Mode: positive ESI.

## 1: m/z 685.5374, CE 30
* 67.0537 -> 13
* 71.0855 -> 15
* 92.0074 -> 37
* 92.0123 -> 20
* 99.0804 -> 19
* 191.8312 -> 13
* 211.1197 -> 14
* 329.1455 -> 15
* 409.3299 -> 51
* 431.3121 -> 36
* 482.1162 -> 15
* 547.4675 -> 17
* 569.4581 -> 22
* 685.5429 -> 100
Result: Small ions: 99.0804 C6H11O+, 71.0855 C5H11+, 67.0537 C5H7+. Formula: undetermined. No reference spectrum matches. Retention time: 21.8 min.

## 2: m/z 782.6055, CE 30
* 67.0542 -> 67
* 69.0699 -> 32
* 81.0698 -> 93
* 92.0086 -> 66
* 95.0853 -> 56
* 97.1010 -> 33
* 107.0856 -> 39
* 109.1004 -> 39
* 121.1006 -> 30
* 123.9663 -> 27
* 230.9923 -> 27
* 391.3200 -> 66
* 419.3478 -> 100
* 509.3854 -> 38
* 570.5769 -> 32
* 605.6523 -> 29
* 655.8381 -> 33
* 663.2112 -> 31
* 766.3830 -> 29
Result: Tentative composition C45H85NO7P+. Retention time: 21.7 min.
Peak assignments: m/z 67.0542 C5H7+; m/z 69.0699 C5H9+; m/z 81.0698 C6H9+; m/z 95.0853 C7H11+; m/z 97.1010 C7H13+; m/z 107.0856 C8H11+; m/z 109.1004 C8H13+; m/z 121.1006 C9H13+; m/z 391.3200 C25H43O3+

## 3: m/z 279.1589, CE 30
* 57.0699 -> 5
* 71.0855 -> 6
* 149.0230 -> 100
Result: [M+H]+ of C16H22O4; best candidate, uncertain: MEHP, CCCCC(CC)COC(=O)c1ccccc1C(=O)O. Retention time: 21.7 min.
Peak assignments: m/z 57.0699 C4H9+; m/z 71.0855 C5H11+; m/z 149.0230 C8H5O3+
Possible structures for C16H22O4 [M+H]+ (probability): MEHP, CCCCC(CC)COC(=O)c1ccccc1C(=O)O 66%; Octyl hydrogen phthalate, CCCCCCCCOC(=O)c1ccccc1C(=O)O 4%; other 30%

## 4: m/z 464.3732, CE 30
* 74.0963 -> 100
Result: Tentative composition C28H50NO4+. Retention time: 21.7 min.
Peak assignments: m/z 74.0963 C4H12N+

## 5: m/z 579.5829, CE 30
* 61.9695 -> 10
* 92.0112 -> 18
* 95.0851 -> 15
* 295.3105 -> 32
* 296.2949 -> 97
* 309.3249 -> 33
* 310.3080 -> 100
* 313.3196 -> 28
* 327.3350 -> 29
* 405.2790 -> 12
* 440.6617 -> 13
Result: Composition C37H75N2O2+; not identified further. Class: Fatty Acyls. Retention time: 21.6 min.
Peak assignments: m/z 95.0851 C7H11+; m/z 295.3105 C19H39N2+; m/z 296.2949 C19H38NO+; m/z 309.3249 C20H41N2+; m/z 313.3196 C19H41N2O+

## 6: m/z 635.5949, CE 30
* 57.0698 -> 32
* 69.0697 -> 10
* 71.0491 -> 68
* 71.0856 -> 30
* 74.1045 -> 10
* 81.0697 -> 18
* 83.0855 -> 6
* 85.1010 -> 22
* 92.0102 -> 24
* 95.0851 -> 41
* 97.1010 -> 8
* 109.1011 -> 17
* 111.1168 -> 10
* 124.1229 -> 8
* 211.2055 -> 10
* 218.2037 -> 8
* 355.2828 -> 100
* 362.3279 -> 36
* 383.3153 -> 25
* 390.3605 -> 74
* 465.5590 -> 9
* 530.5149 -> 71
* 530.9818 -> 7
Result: Small ions: 111.1168 C8H15+, 109.1011 C8H13+, 97.1010 C7H13+, 95.0851 C7H11+, 85.1010 C6H13+, 83.0855 C6H11+, 81.0697 C6H9+, 71.0856 C5H11+, 71.0491 C4H7O+, 69.0697 C5H9+, 57.0698 C4H9+. Formula: undetermined. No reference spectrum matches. Retention time: 21.8 min.

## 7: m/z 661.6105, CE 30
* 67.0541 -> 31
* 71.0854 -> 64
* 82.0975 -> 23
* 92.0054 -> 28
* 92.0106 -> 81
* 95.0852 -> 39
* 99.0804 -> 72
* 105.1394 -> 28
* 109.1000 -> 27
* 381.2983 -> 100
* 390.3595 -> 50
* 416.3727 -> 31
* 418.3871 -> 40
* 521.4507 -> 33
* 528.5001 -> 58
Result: Small ions: 99.0804 C6H11O+, 95.0852 C7H11+, 71.0854 C5H11+, 67.0541 C5H7+. Candidate ion formulas, none certain: C43H81O4+ (47% of fragment height). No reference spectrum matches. Retention time: 21.7 min.

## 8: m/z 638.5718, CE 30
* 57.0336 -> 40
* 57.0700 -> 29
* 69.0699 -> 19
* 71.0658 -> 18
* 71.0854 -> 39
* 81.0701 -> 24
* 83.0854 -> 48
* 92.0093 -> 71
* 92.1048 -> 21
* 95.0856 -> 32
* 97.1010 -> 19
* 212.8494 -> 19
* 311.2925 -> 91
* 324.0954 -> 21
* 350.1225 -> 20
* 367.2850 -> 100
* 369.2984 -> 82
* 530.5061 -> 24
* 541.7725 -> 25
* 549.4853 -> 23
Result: Tentative composition C39H76NO5+. Retention time: 21.8 min.
Peak assignments: m/z 57.0336 C3H5O+; m/z 57.0700 C4H9+; m/z 69.0699 C5H9+; m/z 71.0854 C5H11+; m/z 81.0701 C6H9+; m/z 83.0854 C6H11+; m/z 95.0856 C7H11+; m/z 97.1010 C7H13+; m/z 369.2984 C22H41O4+; m/z 530.5061 C36H66O2+•; m/z 549.4853 C35H65O4+ (loss of C4H11NO)

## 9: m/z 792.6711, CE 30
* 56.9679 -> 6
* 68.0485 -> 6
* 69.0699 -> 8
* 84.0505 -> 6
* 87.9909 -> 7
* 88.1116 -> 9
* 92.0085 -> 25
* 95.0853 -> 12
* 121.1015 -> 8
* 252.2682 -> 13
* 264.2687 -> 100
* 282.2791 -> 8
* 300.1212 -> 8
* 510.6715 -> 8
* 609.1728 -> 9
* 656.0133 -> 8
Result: Tentative composition C48H90NO7+. Retention time: 21.7 min.
Peak assignments: m/z 68.0485 C4H6N+; m/z 69.0699 C5H9+; m/z 88.1116 C5H14N+; m/z 95.0853 C7H11+; m/z 121.1015 C9H13+; m/z 252.2682 C17H34N+; m/z 264.2687 C18H34N+; m/z 282.2791 C18H36NO+

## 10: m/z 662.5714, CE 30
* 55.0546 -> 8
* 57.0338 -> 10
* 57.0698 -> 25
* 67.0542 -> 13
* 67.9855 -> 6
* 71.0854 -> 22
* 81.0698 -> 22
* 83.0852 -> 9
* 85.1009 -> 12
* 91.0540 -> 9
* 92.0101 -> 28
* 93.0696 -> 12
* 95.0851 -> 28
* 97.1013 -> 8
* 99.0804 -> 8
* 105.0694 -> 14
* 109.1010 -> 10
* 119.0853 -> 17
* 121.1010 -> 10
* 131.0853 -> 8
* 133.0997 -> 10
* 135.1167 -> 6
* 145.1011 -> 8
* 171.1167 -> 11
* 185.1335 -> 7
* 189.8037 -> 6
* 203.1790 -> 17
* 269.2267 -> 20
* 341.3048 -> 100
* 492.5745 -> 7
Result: Tentative composition C41H76NO5+. Retention time: 21.7 min.
Peak assignments: m/z 55.0546 C4H7+; m/z 57.0338 C3H5O+; m/z 57.0698 C4H9+; m/z 67.0542 C5H7+; m/z 71.0854 C5H11+; m/z 81.0698 C6H9+; m/z 83.0852 C6H11+; m/z 85.1009 C6H13+; m/z 91.0540 C7H7+; m/z 93.0696 C7H9+; m/z 95.0851 C7H11+; m/z 97.1013 C7H13+; m/z 99.0804 C6H11O+; m/z 105.0694 C8H9+; m/z 109.1010 C8H13+; m/z 119.0853 C9H11+; m/z 121.1010 C9H13+; m/z 131.0853 C10H11+; m/z 135.1167 C10H15+; m/z 145.1011 C11H13+; m/z 171.1167 C13H15+; m/z 203.1790 C15H23+; m/z 341.3048 C21H41O3+

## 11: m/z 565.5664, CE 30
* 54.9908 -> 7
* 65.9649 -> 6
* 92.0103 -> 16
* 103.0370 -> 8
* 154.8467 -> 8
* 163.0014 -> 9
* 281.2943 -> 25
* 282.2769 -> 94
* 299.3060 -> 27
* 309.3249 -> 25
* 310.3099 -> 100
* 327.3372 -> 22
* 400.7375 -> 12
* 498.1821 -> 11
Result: Tentative composition C36H73N2O2+. This spectrum alone may not be enough to confirm it. Retention time: 21.7 min.
Peak assignments: m/z 281.2943 C18H37N2+; m/z 299.3060 C18H39N2O+; m/z 309.3249 C20H41N2+; m/z 310.3099 C20H40NO+; m/z 327.3372 C20H43N2O+
Possible structures for C36H72N2O2 [M+H]+ (probability): N-[2-(hexadecanoylamino)ethyl]octadecanamide, CCCCCCCCCCCCCCCCCC(=O)NCCNC(=O)CCCCCCCCCCCCCCC 11%; CCCCCCCCCCCCCCCC(=O)NCCN(CC)C(=O)CCCCCCCCCCCCCCC (in silico) 5%; other 84%

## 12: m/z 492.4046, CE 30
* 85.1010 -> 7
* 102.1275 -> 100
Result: Tentative composition C30H54NO4+. Retention time: 21.8 min.
Peak assignments: m/z 85.1010 C6H13+

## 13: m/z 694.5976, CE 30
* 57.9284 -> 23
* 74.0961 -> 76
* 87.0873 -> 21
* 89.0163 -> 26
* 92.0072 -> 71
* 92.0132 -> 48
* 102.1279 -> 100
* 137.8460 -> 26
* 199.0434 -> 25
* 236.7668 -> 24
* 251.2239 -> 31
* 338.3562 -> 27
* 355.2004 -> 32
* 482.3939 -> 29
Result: Tentative composition C42H80NO6+. A better scan would help confirm this. Retention time: 21.6 min.

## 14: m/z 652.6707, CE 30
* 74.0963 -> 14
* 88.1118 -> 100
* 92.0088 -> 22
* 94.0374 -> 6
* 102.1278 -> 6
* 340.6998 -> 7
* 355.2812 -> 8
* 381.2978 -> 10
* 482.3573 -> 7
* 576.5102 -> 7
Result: Small ions: 102.1278 C6H16N+, 88.1118 C5H14N+, 74.0963 C4H12N+. Candidate ion formulas, none certain: C41H86N3O2+ (44% of fragment height). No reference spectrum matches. Retention time: 21.6 min.

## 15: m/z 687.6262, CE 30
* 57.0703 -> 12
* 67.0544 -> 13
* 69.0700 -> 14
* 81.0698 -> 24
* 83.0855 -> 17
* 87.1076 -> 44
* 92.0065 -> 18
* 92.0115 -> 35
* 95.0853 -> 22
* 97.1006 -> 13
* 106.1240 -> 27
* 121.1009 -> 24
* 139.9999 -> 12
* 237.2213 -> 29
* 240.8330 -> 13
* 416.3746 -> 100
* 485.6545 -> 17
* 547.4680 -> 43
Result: Small ions: 121.1009 C9H13+, 97.1006 C7H13+, 95.0853 C7H11+, 83.0855 C6H11+, 81.0698 C6H9+, 69.0700 C5H9+, 67.0544 C5H7+. Formula: undetermined. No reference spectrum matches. Retention time: 21.7 min.

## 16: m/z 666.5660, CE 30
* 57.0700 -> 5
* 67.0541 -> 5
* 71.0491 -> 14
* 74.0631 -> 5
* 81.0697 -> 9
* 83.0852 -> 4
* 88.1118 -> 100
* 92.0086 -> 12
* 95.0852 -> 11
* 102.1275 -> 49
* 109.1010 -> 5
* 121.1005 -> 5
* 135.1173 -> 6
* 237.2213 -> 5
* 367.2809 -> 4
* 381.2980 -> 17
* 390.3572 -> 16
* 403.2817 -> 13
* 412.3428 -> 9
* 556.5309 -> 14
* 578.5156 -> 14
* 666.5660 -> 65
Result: Tentative composition C40H76NO6+. Retention time: 21.8 min.
Peak assignments: m/z 57.0700 C4H9+; m/z 67.0541 C5H7+; m/z 71.0491 C4H7O+; m/z 81.0697 C6H9+; m/z 83.0852 C6H11+; m/z 95.0852 C7H11+; m/z 109.1010 C8H13+; m/z 121.1005 C9H13+; m/z 135.1173 C10H15+; m/z 237.2213 C16H29O+; m/z 381.2980 C23H41O4+; m/z 390.3572 C22H48NO4+; m/z 666.5660 C40H76NO6+ (precursor)

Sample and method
Sample origin: Mus musculus
MS platform: Thermo Q Exactive Orbitrap
Preparation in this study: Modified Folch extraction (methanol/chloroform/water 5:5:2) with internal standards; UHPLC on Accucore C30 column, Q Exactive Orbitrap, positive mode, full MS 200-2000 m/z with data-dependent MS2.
Genotype: Bckdha knockout
Time: 96 h
Strain: 3T3-L1
Material: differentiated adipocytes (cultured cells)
Dose: 100 uM
Cobalamin: 500 nM
Treatment: iso-FA 16:0[D7] tracer
Study: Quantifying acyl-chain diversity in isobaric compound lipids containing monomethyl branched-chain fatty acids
